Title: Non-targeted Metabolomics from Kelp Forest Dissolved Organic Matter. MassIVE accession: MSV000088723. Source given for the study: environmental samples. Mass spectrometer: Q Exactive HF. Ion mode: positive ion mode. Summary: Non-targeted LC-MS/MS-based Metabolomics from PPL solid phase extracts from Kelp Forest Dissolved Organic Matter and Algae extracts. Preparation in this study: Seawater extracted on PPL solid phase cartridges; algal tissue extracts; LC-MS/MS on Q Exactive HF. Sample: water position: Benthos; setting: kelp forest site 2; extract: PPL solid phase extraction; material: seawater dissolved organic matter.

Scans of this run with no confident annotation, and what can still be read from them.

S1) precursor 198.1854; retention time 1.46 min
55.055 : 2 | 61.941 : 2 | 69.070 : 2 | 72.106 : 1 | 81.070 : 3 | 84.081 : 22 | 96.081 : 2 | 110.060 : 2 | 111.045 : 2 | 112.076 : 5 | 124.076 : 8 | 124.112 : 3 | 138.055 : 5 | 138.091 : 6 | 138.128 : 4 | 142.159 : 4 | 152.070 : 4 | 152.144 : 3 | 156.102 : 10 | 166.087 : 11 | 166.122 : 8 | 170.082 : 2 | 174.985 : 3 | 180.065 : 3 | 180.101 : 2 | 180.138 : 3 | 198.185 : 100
Neutral losses: C2H6O to 152.144. Fragments with one fitting formula: 152.144 C10H18N+, 138.128 C9H16N+, 112.076 C6H10NO+, 96.081 C6H10N+, 84.081 C5H10N+, 81.070 C6H9+, 69.070 C5H9+. Formula: undetermined. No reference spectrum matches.

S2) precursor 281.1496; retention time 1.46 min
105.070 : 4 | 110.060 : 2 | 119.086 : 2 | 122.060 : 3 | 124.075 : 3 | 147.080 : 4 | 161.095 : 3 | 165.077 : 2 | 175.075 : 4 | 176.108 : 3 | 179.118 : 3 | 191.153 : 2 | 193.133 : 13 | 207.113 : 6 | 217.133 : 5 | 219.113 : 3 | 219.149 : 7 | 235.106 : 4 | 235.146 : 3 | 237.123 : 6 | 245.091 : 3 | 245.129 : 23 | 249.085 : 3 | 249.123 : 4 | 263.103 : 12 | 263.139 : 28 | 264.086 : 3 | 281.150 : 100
Ion formula C14H21N2O4+; adduct and structure open. (p = 0.97).
Fragment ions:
105.070: C8H9+
110.060: C6H8NO+
119.086: C9H11+
122.060: C7H8NO+
124.075: C7H10NO+
147.080: C10H11O+
175.075: C11H11O2+
176.108: C11H14NO+
179.118: C10H15N2O+
193.133: C11H17N2O+ loss of C3H4O3
207.113: C11H15N2O2+ loss of C3H6O2
219.113: C12H15N2O2+ loss of C2H6O2
235.146: C13H19N2O2+ loss of CH2O2
237.123: C12H17N2O3+ loss of C2H4O
245.129: C14H17N2O2+ loss of 2 H2O
281.150: C14H21N2O4+ (precursor)

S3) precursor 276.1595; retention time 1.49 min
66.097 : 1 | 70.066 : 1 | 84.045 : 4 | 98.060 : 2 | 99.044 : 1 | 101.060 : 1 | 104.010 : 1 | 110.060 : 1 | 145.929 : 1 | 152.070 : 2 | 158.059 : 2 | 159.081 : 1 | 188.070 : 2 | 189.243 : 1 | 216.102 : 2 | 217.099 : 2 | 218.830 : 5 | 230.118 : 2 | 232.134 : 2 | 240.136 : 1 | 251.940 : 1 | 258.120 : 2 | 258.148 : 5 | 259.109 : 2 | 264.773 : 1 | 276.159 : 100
Ion formula probably C16H22NO3+.

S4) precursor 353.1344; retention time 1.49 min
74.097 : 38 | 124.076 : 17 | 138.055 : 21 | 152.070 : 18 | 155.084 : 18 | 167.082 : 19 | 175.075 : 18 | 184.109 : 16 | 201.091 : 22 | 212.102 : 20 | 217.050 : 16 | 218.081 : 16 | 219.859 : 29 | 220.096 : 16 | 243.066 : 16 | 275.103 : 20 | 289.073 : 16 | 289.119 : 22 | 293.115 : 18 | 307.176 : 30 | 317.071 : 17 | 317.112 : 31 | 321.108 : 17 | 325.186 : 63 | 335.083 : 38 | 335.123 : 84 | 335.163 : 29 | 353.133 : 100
Ion formula probably C16H21N2O7+. A better scan would help confirm this.

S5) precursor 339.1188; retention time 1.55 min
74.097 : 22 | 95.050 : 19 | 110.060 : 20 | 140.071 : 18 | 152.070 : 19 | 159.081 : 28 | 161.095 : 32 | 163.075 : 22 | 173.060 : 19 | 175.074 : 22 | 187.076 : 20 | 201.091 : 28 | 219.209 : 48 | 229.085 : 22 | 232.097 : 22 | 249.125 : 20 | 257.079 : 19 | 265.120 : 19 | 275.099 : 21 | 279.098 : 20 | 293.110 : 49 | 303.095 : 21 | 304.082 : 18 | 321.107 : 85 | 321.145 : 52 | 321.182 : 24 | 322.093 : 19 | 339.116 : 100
Ion formula probably C15H19N2O7+. A better scan would help confirm this.

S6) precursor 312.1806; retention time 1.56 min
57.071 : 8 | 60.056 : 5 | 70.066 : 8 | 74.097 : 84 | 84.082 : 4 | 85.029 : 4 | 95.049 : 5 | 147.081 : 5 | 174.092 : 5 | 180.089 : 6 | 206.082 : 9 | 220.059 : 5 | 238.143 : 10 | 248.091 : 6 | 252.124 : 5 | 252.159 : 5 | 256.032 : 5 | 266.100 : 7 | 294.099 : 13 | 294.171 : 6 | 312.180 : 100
Ion formula probably C16H26NO5+. (p = 0.55).
Fragment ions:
57.071: C4H9+
70.066: C4H8N+
74.097: C4H12N+
84.082: C5H10N+
85.029: C4H5O2+
95.049: C6H7O+
147.081: C10H11O+
252.124: C13H18NO4+ loss of C3H8O
252.159: C14H22NO3+ loss of C2H4O2
294.171: C16H24NO4+ loss of H2O
312.180: C16H26NO5+ (precursor)

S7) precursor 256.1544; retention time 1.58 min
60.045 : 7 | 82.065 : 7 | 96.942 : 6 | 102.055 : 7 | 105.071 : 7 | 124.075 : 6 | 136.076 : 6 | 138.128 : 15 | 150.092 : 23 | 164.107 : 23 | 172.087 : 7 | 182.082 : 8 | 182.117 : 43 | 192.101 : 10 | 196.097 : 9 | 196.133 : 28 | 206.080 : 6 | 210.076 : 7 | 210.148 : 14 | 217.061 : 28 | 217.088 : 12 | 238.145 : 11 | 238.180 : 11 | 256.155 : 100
Ion formula probably C13H22NO4+. (p = 0.88).
Fragment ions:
60.045: C2H6NO+
82.065: C5H8N+
102.055: C4H8NO2+
124.075: C7H10NO+
136.076: C8H10NO+
138.128: C9H16N+
150.092: C9H12NO+
164.107: C10H14NO+ loss of C3H8O3
182.082: C9H12NO3+ loss of C4H10O
182.117: C10H16NO2+ loss of C3H6O2
196.097: C10H14NO3+ loss of C3H8O
196.133: C11H18NO2+ loss of C2H4O2
238.145: C13H20NO3+ loss of H2O
256.155: C13H22NO4+ (precursor)

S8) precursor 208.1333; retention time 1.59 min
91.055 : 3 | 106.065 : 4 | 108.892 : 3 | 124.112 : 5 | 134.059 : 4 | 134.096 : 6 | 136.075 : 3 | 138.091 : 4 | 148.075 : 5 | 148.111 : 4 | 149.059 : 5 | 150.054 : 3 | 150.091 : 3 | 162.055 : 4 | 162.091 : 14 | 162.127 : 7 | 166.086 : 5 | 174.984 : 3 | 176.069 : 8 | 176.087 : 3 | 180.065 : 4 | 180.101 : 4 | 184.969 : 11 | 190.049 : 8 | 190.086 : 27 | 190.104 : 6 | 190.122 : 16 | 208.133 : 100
Ion formula C12H18NO2+; adduct and structure open.

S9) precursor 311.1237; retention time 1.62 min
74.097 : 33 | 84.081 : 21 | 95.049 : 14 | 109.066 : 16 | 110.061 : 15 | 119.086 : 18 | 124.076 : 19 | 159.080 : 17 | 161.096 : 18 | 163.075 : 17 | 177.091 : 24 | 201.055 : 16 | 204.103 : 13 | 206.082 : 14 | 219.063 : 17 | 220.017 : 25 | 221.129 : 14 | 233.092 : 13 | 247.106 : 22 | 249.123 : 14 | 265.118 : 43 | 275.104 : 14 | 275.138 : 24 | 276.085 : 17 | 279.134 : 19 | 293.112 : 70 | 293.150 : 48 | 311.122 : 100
Ion C14H19N2O6+, likely [M+H]+ of C14H18N2O6; structure open. (p = 0.72).
Fragment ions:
74.097: C4H12N+
84.081: C5H10N+
95.049: C6H7O+
109.066: C7H9O+
110.061: C6H8NO+
119.086: C9H11+
124.076: C7H10NO+
159.080: C11H11O+
161.096: C11H13O+
163.075: C10H11O2+
177.091: C11H13O2+
201.055: C12H9O3+
204.103: C12H14NO2+
206.082: C11H12NO3+
221.129: C12H17N2O2+ loss of C2H2O4
233.092: C12H13N2O3+ loss of C2H6O3
249.123: C13H17N2O3+ loss of CH2O3
275.104: C14H15N2O4+ loss of 2 H2O
311.122: C14H19N2O6+ (precursor)

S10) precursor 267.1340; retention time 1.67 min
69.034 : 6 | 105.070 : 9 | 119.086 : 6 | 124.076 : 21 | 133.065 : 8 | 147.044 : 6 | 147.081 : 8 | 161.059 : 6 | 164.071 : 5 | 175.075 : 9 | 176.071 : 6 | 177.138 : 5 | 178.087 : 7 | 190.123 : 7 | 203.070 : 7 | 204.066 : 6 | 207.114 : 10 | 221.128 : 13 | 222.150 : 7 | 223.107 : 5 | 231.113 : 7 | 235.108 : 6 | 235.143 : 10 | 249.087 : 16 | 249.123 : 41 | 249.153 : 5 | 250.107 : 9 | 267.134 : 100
Ion C13H19N2O4+, likely [M+H]+ of C13H18N2O4; structure open. (p = 0.79).
Possible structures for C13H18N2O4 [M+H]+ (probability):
COc1cc(OC)nc(C2CCCCC2C(=O)O)n1 (0.20)
Atransfusarin, COC(=O)CNC(=O)c1ccc(CCC(C)O)cn1 (0.07)
other (0.73)
Fragment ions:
69.034: C4H5O+
105.070: C8H9+
119.086: C9H11+
124.076: C7H10NO+
133.065: C9H9O+
147.044: C9H7O2+
147.081: C10H11O+
161.059: C10H9O2+
164.071: C9H10NO2+
176.071: C10H10NO2+ loss of C3H9NO2
177.138: C11H17N2+ loss of C2H2O4
178.087: C10H12NO2+ loss of C3H7NO2
190.123: C12H16NO+ loss of CH3NO3
203.070: C12H11O3+ loss of CH8N2O
204.066: C11H10NO3+ loss of C2H9NO
207.114: C11H15N2O2+ loss of C2H4O2
221.128: C12H17N2O2+ loss of CH2O2
231.113: C13H15N2O2+ loss of 2 H2O
235.108: C12H15N2O3+ loss of CH4O
249.123: C13H17N2O3+ loss of H2O
267.134: C13H19N2O4+ (precursor)

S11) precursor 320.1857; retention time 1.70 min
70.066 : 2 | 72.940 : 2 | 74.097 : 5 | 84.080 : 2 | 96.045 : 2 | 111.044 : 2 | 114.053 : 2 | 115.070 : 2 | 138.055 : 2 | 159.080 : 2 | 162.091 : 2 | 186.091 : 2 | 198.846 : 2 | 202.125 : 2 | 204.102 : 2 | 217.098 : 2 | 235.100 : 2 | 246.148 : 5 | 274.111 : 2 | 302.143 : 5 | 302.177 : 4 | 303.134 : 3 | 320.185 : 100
Ion formula probably C18H26NO4+.

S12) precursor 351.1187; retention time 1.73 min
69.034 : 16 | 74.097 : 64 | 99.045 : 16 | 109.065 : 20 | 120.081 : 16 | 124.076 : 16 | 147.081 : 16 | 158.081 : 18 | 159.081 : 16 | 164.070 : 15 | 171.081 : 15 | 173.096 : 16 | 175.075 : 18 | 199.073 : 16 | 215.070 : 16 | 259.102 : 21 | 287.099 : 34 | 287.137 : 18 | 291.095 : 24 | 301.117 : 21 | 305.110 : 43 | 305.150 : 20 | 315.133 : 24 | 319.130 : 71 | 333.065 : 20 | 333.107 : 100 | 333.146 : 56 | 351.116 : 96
Fragments with one fitting formula: 159.081 C11H11O+, 147.081 C10H11O+, 124.076 C7H10NO+, 120.081 C8H10N+, 109.065 C7H9O+, 99.045 C5H7O2+, 74.097 C4H12N+, 69.034 C4H5O+. Formula: undetermined. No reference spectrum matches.

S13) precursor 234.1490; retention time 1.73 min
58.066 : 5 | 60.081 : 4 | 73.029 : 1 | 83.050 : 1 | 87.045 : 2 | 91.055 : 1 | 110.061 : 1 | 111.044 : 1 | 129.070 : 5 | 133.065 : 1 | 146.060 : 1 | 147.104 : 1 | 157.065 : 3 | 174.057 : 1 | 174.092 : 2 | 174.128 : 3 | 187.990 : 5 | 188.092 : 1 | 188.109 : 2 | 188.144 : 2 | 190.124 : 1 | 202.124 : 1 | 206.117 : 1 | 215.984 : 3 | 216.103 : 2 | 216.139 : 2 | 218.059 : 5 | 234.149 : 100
Ion formula C14H20NO2+; adduct and structure open. A better scan would help confirm this. (p = 0.97).
Fragment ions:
58.066: C3H8N+
60.081: C3H10N+
73.029: C3H5O2+
83.050: C5H7O+
87.045: C4H7O2+
91.055: C7H7+
110.061: C6H8NO+
111.044: C6H7O2+
129.070: C10H9+
133.065: C9H9O+
146.060: C9H8NO+ loss of C5H12O
147.104: C10H13N+•
157.065: C11H9O+ loss of C3H11NO
174.092: C11H12NO+ loss of C3H8O
174.128: C12H16N+ loss of C2H4O2
188.144: C13H18N+ loss of CH2O2
202.124: C13H16NO+ loss of CH4O
206.117: C12H16NO2+ loss of C2H4
216.139: C14H18NO+ loss of H2O
234.149: C14H20NO2+ (precursor)

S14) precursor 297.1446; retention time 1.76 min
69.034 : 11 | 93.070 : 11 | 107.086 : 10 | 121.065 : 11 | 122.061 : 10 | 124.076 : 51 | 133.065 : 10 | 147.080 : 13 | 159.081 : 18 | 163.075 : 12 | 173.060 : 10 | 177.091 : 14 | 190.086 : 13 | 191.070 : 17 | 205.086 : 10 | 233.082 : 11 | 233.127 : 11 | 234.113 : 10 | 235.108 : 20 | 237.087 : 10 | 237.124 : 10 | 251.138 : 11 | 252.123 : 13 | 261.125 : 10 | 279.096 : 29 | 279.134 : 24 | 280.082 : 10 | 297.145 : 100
Ion formula probably C14H21N2O5+. (p = 0.57).
Fragment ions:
69.034: C4H5O+
93.070: C7H9+
107.086: C8H11+
121.065: C8H9O+
122.061: C7H8NO+
124.076: C7H10NO+
133.065: C9H9O+
147.080: C10H11O+
159.081: C11H11O+
173.060: C11H9O2+
177.091: C11H13O2+
190.086: C11H12NO2+
191.070: C11H11O3+
205.086: C12H13O3+ loss of C2H8N2O2
233.082: C13H13O4+ loss of CH8N2O
234.113: C13H16NO3+ loss of CH5NO2
235.108: C12H15N2O3+ loss of C2H6O2
237.087: C11H13N2O4+ loss of C3H8O
237.124: C12H17N2O3+ loss of C2H4O2
252.123: C13H18NO4+ loss of CH3NO
261.125: C14H17N2O3+ loss of 2 H2O
279.134: C14H19N2O4+ loss of H2O
297.145: C14H21N2O5+ (precursor)

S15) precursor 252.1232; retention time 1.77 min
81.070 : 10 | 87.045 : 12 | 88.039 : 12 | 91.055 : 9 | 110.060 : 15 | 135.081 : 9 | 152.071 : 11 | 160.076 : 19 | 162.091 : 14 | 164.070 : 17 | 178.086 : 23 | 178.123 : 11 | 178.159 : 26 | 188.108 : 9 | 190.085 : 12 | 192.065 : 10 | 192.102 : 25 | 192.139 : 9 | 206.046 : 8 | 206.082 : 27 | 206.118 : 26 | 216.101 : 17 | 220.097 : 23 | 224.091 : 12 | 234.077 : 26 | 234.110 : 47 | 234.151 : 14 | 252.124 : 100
Ion C13H18NO4+, likely [M+H]+ of C13H17NO4; structure open. (p = 0.83).
Fragment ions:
81.070: C6H9+
87.045: C4H7O2+
88.039: C3H6NO2+
91.055: C7H7+
110.060: C6H8NO+
135.081: C9H11O+
152.071: C8H10NO2+
160.076: C10H10NO+ loss of C3H8O3
162.091: C10H12NO+ loss of C3H6O3
164.070: C9H10NO2+ loss of C4H8O2
178.086: C10H12NO2+ loss of C3H6O2
178.123: C11H16NO+ loss of C2H2O3
188.108: C12H14NO+ loss of CH2O2 + H2O
192.065: C10H10NO3+ loss of C3H8O
192.102: C11H14NO2+ loss of C2H4O2
206.082: C11H12NO3+ loss of C2H6O
206.118: C12H16NO2+ loss of CH2O2
220.097: C12H14NO3+ loss of CH4O
252.124: C13H18NO4+ (precursor)
